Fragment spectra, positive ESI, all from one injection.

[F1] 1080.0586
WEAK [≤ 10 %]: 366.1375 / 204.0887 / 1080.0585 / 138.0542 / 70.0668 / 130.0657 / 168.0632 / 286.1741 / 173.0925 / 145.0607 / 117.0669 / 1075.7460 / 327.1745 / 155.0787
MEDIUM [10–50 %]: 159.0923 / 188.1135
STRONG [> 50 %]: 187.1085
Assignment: Low-mass fragments fit 159.0923 C10H11N2+, 130.0657 C9H8N+. No confident formula. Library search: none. Observed at 190 s.

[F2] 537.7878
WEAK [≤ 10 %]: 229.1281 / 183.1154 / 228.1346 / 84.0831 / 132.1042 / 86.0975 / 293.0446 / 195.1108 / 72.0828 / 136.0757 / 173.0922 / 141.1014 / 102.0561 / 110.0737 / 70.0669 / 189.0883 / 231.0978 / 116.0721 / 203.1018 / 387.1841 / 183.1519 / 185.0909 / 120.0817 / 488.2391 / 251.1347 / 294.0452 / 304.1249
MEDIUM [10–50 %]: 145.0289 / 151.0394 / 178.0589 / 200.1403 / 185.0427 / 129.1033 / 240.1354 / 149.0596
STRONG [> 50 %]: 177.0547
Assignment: Low-mass fragments fit 173.0922 C7H13N2O3+, 136.0757 C8H10NO+. No confident formula. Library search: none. Observed at 186 s.

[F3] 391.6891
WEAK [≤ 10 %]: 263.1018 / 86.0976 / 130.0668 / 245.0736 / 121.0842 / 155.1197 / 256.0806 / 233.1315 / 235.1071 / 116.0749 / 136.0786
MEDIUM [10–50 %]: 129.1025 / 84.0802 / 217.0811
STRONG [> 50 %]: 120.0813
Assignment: Low-mass fragments fit 129.1025 C6H13N2O+, 120.0813 C8H10N+. Possible markers: 120.0813 (phenylalanine immonium). No confident formula. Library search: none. Observed at 184 s.

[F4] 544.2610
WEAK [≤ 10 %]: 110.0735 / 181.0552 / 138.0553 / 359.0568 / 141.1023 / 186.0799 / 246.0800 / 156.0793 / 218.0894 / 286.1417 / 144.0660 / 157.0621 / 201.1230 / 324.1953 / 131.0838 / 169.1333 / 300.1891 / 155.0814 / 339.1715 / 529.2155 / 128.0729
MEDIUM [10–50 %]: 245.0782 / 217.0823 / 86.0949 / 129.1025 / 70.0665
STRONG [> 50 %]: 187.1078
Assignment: Low-mass fragments fit 141.1023 C7H13N2O+, 138.0553 C7H8NO2+, 129.1025 C6H13N2O+. No confident formula. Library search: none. Observed at 155 s.

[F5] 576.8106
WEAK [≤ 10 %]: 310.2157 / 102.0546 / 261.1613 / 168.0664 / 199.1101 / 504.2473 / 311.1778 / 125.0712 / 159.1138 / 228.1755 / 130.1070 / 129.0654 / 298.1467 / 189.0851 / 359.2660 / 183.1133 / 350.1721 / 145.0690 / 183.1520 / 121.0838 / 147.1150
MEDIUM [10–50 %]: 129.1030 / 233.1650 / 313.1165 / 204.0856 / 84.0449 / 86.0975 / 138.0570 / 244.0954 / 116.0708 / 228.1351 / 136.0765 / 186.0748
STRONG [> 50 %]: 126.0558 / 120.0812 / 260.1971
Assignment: Low-mass fragments fit 168.0664 C8H10NO3+, 159.1138 C7H15N2O2+, 136.0765 C8H10NO+, 129.1030 C6H13N2O+, 126.0558 C6H8NO2+, 125.0712 C6H9N2O+, 120.0812 C8H10N+, 116.0708 C5H10NO2+, 102.0546 C4H8NO2+, 84.0449 C4H6NO+. Possible markers: 120.0812 (phenylalanine immonium), 84.0449 (glutamate or glutamine fragment). No confident formula. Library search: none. Observed at 195 s.

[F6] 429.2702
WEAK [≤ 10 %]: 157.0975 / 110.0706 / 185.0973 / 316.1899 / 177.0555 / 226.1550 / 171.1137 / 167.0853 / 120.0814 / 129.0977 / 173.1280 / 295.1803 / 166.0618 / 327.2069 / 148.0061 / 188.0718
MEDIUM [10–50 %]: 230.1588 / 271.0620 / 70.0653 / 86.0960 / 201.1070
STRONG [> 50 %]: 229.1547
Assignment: Tentative composition C20H37N4O6+. Observed at 184 s.
Peaks: 70.0653 = C4H8N+; 86.0960 = C5H12N+; 110.0706 = C5H8N3+; 120.0814 = C8H10N+; 157.0975 = C7H13N2O2+; 167.0853 = C13H11+; 171.1137 = C8H15N2O2+; 173.1280 = C8H17N2O2+; 177.0555 = C10H9O3+; 185.0973 = C13H13O+; 226.1550 = C11H20N3O2+; 229.1547 = C11H21N2O3+; 295.1803 = C19H23N2O+ (CH14N2O5 lost)

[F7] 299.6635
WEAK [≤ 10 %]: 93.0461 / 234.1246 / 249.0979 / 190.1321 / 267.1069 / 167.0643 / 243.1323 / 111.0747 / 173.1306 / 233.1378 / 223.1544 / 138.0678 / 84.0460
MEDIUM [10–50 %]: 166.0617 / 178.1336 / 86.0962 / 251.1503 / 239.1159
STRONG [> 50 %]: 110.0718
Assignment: Low-mass fragments fit 86.0962 C5H12N+. No confident formula. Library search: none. Observed at 155 s.

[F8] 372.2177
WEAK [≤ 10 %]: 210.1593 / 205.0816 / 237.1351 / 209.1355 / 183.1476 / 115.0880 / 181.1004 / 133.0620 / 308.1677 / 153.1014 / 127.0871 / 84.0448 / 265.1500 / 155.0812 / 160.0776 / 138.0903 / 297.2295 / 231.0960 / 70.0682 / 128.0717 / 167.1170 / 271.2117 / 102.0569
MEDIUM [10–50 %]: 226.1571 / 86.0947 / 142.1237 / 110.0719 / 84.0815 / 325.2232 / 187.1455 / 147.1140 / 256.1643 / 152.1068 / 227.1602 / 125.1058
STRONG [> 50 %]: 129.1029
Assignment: Low-mass fragments fit 142.1237 C8H16NO+, 129.1029 C6H13N2O+, 127.0871 C6H11N2O+, 110.0719 C5H8N3+, 84.0815 C5H10N+, 84.0448 C4H6NO+. Possible markers: 110.0719 (histidine immonium), 84.0815 (lysine or pipecolate immonium). No confident formula. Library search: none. Observed at 153 s.

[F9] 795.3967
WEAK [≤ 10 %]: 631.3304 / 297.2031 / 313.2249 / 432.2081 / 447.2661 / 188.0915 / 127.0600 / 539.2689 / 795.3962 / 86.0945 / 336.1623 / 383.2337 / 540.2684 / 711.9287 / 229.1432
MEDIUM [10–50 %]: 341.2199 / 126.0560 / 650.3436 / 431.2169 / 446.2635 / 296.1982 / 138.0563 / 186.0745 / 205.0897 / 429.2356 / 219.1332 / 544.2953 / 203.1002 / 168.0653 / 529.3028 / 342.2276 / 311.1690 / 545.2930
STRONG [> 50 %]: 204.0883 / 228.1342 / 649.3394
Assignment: Losses from the precursor: C6H10O4 to 649.3394. Low-mass fragments fit 126.0560 C6H8NO2+. No confident formula. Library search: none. Observed at 158 s.

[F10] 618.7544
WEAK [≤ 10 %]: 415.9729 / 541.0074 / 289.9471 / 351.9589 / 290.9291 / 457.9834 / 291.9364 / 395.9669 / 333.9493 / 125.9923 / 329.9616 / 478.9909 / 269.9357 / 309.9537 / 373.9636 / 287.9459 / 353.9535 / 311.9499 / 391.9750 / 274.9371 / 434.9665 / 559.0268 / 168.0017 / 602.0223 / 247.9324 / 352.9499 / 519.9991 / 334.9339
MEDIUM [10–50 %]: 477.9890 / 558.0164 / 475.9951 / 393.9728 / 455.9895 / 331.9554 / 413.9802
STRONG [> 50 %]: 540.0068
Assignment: Likely inorganic or metal-containing ion. Observed at 68 s.

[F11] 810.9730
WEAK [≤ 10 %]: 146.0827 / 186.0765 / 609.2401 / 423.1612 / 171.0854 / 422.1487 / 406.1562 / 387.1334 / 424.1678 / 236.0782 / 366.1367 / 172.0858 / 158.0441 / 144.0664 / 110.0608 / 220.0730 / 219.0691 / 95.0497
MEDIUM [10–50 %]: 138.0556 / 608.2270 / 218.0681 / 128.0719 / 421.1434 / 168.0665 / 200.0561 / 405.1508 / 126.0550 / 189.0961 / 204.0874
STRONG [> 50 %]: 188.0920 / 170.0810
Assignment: Low-mass fragments fit 168.0665 C8H10NO3+, 138.0556 C7H8NO2+, 126.0550 C6H8NO2+. No confident formula. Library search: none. Observed at 147 s.

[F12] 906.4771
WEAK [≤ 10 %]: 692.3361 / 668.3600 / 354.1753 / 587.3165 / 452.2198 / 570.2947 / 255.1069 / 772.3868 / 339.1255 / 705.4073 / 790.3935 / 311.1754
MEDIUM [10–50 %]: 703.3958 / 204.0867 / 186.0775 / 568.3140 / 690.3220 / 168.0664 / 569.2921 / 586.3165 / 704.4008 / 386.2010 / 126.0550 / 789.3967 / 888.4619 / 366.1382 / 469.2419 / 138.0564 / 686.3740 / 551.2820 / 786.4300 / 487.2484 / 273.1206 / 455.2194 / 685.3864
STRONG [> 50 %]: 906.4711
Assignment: Low-mass fragments fit 168.0664 C8H10NO3+, 126.0550 C6H8NO2+. No confident formula. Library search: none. Observed at 161 s.

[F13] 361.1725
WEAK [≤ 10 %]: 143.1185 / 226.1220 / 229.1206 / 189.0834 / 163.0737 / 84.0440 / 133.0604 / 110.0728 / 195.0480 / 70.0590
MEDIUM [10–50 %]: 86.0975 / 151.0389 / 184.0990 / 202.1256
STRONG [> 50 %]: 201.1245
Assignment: Low-mass fragments fit 143.1185 C7H15N2O+, 84.0440 C4H6NO+. No confident formula. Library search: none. Observed at 37 s.

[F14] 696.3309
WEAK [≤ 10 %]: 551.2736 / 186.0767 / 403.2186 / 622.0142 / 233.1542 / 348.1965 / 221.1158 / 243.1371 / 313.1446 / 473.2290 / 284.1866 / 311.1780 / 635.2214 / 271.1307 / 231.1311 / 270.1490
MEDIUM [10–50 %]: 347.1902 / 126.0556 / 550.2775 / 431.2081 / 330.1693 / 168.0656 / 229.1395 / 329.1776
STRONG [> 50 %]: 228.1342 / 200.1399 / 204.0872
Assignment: Ion C28H50N5O15+, likely [M+H]+ of C28H49N5O15; structure open. Observed at 37 s.
Peaks: 126.0556 = C6H8NO2+; 168.0656 = C8H10NO3+; 186.0767 = C8H12NO4+; 200.1399 = C9H18N3O2+; 204.0872 = C8H14NO5+; 228.1342 = C10H18N3O3+; 233.1542 = C15H21O2+; 270.1490 = C17H20NO2+; 284.1866 = C15H26NO4+; 329.1776 = C21H21N4+; 347.1902 = C23H25NO2+•; 473.2290 = C25H33N2O7+; 550.2775 = C27H40N3O9+ (CH10N2O6 lost)
Candidates for C28H49N5O15 [M+H]+, with the chance of each: CC(=O)NC1C(NC(=O)CC(N)C(=O)NC(CC(C)C)C(=O)NC(C(=O)O)C(C)OC2OC(C)C(O)C(O)C2O)OC(CO)C(O)C1O (in silico) (12%); other (88%)

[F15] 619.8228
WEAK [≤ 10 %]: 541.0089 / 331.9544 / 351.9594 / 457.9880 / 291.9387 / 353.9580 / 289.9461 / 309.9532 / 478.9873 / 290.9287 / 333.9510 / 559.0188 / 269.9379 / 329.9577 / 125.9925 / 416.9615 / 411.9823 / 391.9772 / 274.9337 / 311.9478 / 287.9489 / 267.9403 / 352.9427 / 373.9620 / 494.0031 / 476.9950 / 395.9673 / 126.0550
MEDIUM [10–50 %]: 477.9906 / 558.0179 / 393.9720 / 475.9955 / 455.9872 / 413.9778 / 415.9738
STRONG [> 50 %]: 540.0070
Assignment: Likely inorganic or metal-containing ion. Observed at 179 s.

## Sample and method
Source: Acinonyx jubatus
MS platform: maXis
This injection: health: healthy; material: feces; treatment: Special Beef diet
Title: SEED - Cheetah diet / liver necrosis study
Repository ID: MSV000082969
